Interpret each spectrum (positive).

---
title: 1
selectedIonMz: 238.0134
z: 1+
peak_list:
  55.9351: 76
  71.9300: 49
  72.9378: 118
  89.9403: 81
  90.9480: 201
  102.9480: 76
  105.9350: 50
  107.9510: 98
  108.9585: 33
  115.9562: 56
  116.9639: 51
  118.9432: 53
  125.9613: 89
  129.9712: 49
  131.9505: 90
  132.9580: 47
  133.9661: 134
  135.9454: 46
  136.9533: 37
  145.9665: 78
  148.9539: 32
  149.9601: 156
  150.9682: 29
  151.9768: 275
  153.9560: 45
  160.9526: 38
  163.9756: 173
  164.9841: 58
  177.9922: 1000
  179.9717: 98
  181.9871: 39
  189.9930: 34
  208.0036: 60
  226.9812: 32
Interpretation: Reads as inorganic or metal-containing ion. tR 3.0 min.

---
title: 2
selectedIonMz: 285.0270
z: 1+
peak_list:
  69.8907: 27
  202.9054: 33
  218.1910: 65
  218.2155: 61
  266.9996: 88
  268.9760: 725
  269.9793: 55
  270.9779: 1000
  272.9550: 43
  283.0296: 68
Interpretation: Reads as inorganic or metal-containing ion. tR 3.0 min.

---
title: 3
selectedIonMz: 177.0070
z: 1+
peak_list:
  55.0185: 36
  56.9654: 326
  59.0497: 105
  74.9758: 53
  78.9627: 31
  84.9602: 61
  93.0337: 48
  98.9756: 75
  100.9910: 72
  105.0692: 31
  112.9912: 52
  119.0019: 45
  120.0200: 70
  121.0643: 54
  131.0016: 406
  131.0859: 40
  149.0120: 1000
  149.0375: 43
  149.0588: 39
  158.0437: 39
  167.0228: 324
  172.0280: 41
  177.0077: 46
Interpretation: Probably not a sample metabolite as such: calcium adduct ion, CaC4H9O5+. tR 3.4 min.

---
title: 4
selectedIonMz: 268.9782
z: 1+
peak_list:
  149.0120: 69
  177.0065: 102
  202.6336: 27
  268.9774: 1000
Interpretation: Reads as inorganic or metal-containing ion. A better scan would help confirm this. tR 3.0 min.

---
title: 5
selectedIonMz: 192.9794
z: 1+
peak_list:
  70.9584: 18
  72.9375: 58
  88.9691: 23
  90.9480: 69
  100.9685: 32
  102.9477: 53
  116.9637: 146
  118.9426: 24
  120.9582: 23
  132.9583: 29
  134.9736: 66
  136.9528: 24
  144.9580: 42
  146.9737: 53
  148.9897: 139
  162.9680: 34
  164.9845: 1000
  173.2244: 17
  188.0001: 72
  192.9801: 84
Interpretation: Reads as inorganic or metal-containing ion. tR 3.4 min.

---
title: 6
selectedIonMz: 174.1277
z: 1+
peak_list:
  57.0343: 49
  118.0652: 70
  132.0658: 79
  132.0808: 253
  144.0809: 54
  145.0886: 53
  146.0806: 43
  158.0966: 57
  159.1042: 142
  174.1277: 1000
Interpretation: Likely 2,2,4-Trimethyl-1,2-dihydroquinoline, CC1=CC(C)(C)Nc2ccccc21 (C12H15N, [M+H]+). tR 3.0 min.
Peaks:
  174.1277 C12H16N+ precursor
  159.1042 C11H13N+•
  158.0966 C11H12N+ (CH4 lost)
  145.0886 C10H11N+•
  144.0809 C10H10N+ (C2H6 lost)
  132.0808 C9H10N+ (C3H6 lost)
  118.0652 C8H8N+ (C4H8 lost)
Structure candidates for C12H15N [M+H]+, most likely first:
  2,2,4-Trimethyl-1,2-dihydroquinoline, CC1=CC(C)(C)Nc2ccccc21: 82%
  other: 18%

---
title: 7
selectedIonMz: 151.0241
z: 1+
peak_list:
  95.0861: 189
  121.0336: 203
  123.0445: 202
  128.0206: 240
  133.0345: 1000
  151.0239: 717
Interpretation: No annotation. tR 2.8 min.

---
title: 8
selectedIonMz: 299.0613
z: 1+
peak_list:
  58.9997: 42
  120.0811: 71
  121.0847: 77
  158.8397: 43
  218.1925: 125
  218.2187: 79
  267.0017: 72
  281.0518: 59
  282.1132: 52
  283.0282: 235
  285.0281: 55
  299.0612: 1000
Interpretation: Reads as metal adduct ion. A better scan would help confirm this. tR 3.2 min.

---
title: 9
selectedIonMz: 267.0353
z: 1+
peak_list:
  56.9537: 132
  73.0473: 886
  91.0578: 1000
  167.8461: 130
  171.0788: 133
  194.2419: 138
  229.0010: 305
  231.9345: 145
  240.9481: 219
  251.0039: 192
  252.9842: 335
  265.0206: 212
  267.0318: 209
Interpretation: Reads as siloxane background ion. A better scan would help confirm this. tR 2.9 min.

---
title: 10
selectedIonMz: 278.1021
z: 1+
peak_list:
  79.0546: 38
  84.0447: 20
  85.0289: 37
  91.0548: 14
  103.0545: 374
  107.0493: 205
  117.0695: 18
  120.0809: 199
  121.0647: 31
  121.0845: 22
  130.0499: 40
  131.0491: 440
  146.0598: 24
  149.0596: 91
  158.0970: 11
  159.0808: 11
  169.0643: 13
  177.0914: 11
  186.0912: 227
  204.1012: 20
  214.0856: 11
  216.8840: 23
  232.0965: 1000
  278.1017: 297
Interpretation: Likely formula C14H15NO5 ([M+H]+, ion C14H16NO5+). tR 3.2 min.
Peaks:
  278.1017 C14H16NO5+ precursor
  232.0965 C13H14NO3+ (CH2O2 lost)
  186.0912 C12H12NO+ (C2H4O4 lost)
  149.0596 C9H9O2+
  131.0491 C9H7O+
  120.0809 C8H10N+
  107.0493 C7H7O+
  103.0545 C8H7+
Structure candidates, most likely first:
  O=C(O)C1CCC(=O)N1C(Cc1ccccc1)C(=O)O as [M+H]+ (in silico): 17%
  2-[[(1R)-1-carboxy-2-phenylethyl]amino]pentanedioic acid, O=C(O)CCC(NC(Cc1ccccc1)C(=O)O)C(=O)O as [M+H-H2O]+: 7%
  O=C(O)C1CC(=O)N(C(Cc2ccccc2)C(=O)O)C1 as [M+H]+: 5%
  CC(=CC(=O)O)C(=O)NC(Cc1ccccc1)C(=O)O as [M+H]+: 4%
  other: 67%

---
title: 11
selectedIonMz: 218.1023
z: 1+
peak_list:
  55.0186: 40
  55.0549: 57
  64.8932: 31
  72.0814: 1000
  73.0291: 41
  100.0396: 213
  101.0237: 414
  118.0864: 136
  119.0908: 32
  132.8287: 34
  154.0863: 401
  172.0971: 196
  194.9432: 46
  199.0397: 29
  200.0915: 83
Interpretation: Likely 2-(3-carboxypropanoylamino)-3-methylbutanoic acid, CC(C)C(NC(=O)CCC(=O)O)C(=O)O (C9H15NO5, [M+H]+). Likely class: Carboxylic acids and derivatives. tR 3.0 min.
Peaks:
  200.0915 C9H14NO4+ (H2O lost)
  172.0971 C8H14NO3+ (CH2O2 lost)
  154.0863 C8H12NO2+ (CH2O2 + H2O lost)
  118.0864 C5H12NO2+
  101.0237 C4H5O3+
  100.0396 C4H6NO2+
  73.0291 C3H5O2+
  72.0814 C4H10N+ valine immonium
  55.0549 C4H7+
  55.0186 C3H3O+
Structure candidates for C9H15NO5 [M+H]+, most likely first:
  2-(3-carboxypropanoylamino)-3-methylbutanoic acid, CC(C)C(NC(=O)CCC(=O)O)C(=O)O: 73%
  other: 27%

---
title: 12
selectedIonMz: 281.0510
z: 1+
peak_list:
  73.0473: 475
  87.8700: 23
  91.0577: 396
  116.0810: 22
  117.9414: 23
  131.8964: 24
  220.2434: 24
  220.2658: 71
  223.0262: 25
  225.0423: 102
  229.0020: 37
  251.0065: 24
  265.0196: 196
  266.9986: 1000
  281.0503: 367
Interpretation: Reads as siloxane background ion. tR 2.8 min.

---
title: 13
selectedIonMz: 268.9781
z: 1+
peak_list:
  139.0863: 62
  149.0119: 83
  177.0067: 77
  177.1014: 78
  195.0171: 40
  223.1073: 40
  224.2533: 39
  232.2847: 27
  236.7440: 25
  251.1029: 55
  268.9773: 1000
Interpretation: Reads as inorganic or metal-containing ion. A better scan would help confirm this. tR 3.1 min.

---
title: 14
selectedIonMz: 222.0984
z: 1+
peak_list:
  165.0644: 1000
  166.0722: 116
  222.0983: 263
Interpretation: Tentatively Isosepiapterin, CCC(=O)C1=Nc2c([nH]c(N)nc2=O)NC1 (C9H11N5O2, [M+H]+). Likely class: Pteridines and derivatives. tR 3.2 min.
Peaks:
  222.0983 C9H12N5O2+ precursor
  166.0722 C6H8N5O+ (C3H4O lost)
  165.0644 C6H7N5O+•
Structure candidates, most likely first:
  Isosepiapterin, CCC(=O)C1=Nc2c([nH]c(N)nc2=O)NC1 as [M+H]+: 54%
  Dihydrobiopterin, CC(O)C(O)C1=Nc2c([nH]c(N)nc2=O)NC1 as [M+H-H2O]+: 3%
  other: 43%

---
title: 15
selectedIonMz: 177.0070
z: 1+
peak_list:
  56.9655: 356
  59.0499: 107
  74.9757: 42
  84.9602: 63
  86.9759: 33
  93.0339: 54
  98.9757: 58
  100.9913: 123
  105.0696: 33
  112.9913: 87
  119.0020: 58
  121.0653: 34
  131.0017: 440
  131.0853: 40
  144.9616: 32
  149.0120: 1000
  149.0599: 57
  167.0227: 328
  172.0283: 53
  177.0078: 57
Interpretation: Probably not a sample metabolite as such: calcium adduct ion, CaC4H9O5+. tR 2.8 min.

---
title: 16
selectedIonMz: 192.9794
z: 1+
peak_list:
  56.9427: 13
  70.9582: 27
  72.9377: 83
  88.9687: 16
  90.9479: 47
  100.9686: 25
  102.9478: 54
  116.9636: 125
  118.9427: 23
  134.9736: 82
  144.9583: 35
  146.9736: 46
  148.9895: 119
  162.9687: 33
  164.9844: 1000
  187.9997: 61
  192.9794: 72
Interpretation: Reads as inorganic or metal-containing ion. tR 2.8 min.

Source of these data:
Source: Synechococcus elongatus
MS platform: Q Exactive HF
Preparation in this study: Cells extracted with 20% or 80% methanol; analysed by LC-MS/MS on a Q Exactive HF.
Run details: strain: PCC 7942; extract: 80% methanol; genotype: wild type
Study: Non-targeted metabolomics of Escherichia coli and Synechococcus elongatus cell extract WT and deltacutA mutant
Keywords: CutA, PII-like
MassIVE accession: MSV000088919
